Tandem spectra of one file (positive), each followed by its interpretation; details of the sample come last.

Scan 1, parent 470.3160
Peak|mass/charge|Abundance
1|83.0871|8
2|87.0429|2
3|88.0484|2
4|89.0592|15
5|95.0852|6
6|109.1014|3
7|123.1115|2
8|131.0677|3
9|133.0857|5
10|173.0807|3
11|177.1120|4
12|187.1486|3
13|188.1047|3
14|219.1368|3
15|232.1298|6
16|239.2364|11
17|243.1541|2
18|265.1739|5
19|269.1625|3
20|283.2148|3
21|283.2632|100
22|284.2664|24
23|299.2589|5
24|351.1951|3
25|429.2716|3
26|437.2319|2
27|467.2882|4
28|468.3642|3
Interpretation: Low-mass fragments fit 95.0852 C7H11+, 89.0592 C4H9O2+. Retention 444 s.

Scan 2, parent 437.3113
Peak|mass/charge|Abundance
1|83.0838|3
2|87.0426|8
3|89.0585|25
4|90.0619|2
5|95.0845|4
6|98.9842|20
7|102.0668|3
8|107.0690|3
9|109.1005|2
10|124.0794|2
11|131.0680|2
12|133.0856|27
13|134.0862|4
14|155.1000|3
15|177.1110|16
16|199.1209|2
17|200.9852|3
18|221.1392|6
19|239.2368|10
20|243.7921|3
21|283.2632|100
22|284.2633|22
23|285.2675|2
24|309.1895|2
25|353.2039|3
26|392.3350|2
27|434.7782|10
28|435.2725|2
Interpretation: Low-mass fragments fit 133.0856 C6H13O3+, 89.0585 C4H9O2+, 87.0426 C4H7O2+. Ranked ion formulas (unconfirmed): C22H45O8+ (score 0.42, explains 60%). Retention 445 s.

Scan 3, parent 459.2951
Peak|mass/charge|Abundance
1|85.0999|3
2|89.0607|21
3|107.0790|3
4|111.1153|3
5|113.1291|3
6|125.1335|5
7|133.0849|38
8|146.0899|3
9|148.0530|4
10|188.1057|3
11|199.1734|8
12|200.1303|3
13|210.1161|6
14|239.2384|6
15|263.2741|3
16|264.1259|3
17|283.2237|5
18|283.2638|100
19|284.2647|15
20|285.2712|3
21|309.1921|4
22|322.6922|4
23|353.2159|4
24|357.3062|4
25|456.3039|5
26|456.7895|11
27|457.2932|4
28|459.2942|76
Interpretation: Best ion formula, uncertain: C24H43O8+. A better scan would help confirm this. Retention 445 s.

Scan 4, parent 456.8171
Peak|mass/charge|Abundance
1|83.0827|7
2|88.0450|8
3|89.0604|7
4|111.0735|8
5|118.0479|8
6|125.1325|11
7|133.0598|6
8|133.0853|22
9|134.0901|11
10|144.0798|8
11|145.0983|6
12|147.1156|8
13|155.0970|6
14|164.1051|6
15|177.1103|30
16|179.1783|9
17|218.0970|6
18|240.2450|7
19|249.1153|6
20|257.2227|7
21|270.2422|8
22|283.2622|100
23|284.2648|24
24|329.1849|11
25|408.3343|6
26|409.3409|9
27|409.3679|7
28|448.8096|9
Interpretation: Low-mass fragments fit 147.1156 C11H15+, 144.0798 C10H10N+, 125.1325 C9H17+. Retention 445 s.

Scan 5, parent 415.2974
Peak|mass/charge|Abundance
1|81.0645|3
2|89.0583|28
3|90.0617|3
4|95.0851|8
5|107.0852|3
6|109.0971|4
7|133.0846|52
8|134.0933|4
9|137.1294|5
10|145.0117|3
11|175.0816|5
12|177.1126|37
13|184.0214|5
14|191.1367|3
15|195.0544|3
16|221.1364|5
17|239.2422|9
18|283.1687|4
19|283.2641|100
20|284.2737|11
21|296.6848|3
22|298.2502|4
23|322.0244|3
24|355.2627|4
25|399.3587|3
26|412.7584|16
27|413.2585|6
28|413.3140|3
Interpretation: Low-mass fragments fit 95.0851 C7H11+, 89.0583 C4H9O2+. Retention 446 s.

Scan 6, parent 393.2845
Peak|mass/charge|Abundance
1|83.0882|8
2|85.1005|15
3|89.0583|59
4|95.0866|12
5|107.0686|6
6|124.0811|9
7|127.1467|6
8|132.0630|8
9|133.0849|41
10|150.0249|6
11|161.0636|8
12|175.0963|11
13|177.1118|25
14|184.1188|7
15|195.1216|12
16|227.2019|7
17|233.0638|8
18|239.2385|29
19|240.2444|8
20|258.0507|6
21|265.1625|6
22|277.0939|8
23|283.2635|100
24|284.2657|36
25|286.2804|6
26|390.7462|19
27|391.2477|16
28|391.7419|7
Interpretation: Ranked ion formulas (unconfirmed): C20H41O7+ (score 0.54, explains 50%). If right, neutral C20H40O7, [M+H]+. If C20H41O7+: fragments: 283.2635 C18H35O2+, 265.1625 C12H25O6+, 195.1216 C8H19O5+, 177.1118 C8H17O4+, 175.0963 C8H15O4+, 133.0849 C6H13O3+, 127.1467 C9H19+, 89.0583 C4H9O2+, 85.1005 C6H13+. Retention 447 s.

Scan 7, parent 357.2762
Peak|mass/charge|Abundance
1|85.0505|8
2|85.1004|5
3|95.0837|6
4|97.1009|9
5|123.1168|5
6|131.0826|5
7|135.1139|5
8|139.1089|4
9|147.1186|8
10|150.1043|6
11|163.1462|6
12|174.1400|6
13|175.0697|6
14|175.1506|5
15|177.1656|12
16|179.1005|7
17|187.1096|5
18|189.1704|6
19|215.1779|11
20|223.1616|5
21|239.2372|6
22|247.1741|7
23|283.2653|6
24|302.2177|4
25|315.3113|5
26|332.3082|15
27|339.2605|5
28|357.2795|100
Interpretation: Best ion formula, uncertain: C24H37O2+. A better scan would help confirm this. Retention 448 s.

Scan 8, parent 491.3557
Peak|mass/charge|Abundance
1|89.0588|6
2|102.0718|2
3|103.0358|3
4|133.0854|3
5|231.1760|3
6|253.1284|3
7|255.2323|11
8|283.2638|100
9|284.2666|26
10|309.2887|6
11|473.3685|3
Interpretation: The ion is C26H51O8+. A better scan would help confirm this. Retention 449 s.

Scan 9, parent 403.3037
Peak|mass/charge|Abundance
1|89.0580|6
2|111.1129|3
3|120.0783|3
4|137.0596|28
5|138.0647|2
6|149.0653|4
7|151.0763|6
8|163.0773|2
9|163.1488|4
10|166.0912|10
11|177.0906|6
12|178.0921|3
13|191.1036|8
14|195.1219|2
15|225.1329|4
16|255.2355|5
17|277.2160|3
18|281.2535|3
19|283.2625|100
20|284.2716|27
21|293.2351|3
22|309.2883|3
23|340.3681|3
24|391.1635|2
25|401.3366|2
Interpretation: Best ion formula, uncertain: C22H43O6+. A better scan would help confirm this. Estimated probability 0.85. Retention 452 s.
Peak formulas, by exact mass: 137.0596: C8H9O2+; 177.0906: C11H13O2+; 225.1329: C9H21O6+ (C13H22 lost); 283.2625: C18H35O2+ (C4H8O4 lost)
Ranked candidates: Span 40, CCCCCCCCCCCCCCCC(=O)OCC(O)C1OCC(O)C1O as [M+H]+ (14%); 2-[2-(2-hexadecanoyloxyethoxy)ethoxy]acetic acid, CCCCCCCCCCCCCCCC(=O)OCCOCCOCC(=O)O as [M+H]+ (5%); 2,3,4,5,6-pentahydroxyhexyl hexadecanoate, CCCCCCCCCCCCCCCC(=O)OCC(O)C(O)C(O)C(O)CO as [M+H-H2O]+ (3%); something else (78%)

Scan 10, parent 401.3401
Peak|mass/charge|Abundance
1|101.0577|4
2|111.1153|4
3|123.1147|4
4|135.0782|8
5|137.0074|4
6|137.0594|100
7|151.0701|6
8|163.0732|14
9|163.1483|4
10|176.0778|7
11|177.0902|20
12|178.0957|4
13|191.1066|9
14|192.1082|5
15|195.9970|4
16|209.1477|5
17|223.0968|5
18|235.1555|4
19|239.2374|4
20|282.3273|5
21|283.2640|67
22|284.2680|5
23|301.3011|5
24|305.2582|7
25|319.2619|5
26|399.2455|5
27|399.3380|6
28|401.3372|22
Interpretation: Likely formula C27H44O2 ([M+H]+, ion C27H45O2+). A better scan would help confirm this. Estimated probability 0.76. Retention 453 s.
Peak formulas, by exact mass: 111.1153: C8H15+; 137.0594: C8H9O2+; 177.0902: C11H13O2+; 191.1066: C12H15O2+; 239.2374: C16H31O+ (C11H14O lost); 319.2619: C21H35O2+ (C6H10 lost); 401.3372: C27H45O2+ precursor
Ranked candidates for C27H44O2 [M+H]+: 2,8-dimethyl-2-(4,8,12-trimethyltridecyl)chromen-6-ol, Cc1cc(O)cc2c1OC(C)(CCCC(C)CCCC(C)CCCC(C)C)C=C2 (11%); CC(=CCCC(C)CCCC1(C)CCc2cc(O)cc(C)c2O1)CCCC(C)C (10%); CC(=CCCC1(C)CCc2cc(O)cc(C)c2O1)CCCC(C)CCCC(C)C (7%); CC(C)=CCCC(C)CCCC(C)CCCC1(C)CCc2cc(O)cc(C)c2O1 (4%); something else (68%)

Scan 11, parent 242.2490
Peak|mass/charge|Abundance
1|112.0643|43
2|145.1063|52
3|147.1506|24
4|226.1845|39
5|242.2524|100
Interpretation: Best ion formula, uncertain: C15H32NO+. A better scan would help confirm this. Retention 453 s.

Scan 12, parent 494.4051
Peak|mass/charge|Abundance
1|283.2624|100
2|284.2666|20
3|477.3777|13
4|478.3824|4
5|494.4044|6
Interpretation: The ion is C26H56NO7+. Much of the strong signal is not assigned to this ion. Retention 455 s.

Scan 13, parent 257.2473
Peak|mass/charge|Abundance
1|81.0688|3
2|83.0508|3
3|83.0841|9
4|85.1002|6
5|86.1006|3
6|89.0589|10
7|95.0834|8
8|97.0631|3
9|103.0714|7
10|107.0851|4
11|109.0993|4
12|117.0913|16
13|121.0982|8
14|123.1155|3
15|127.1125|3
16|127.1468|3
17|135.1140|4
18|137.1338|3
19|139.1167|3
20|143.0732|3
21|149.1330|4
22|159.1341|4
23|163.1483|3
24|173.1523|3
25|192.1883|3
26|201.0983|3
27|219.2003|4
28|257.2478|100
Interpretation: The ion is C16H33O2+. Retention 456 s.

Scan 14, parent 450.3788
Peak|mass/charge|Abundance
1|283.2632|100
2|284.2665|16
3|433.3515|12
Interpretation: The ion is C24H52NO6+. Much of the strong signal is not assigned to this ion. Retention 458 s.

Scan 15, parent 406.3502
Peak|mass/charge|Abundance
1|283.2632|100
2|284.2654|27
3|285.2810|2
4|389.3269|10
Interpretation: Best ion formula, uncertain: C22H48NO5+. A better scan would help confirm this. Much of the strong signal is not assigned to this ion. Retention 459 s.

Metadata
Source: Homo sapiens
Instrument: maXis
Study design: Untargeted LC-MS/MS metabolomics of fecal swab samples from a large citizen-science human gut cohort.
Material: feces
Clinical group: healthy
Extract: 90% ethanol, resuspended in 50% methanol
Dataset: AmericanGut3K dataset
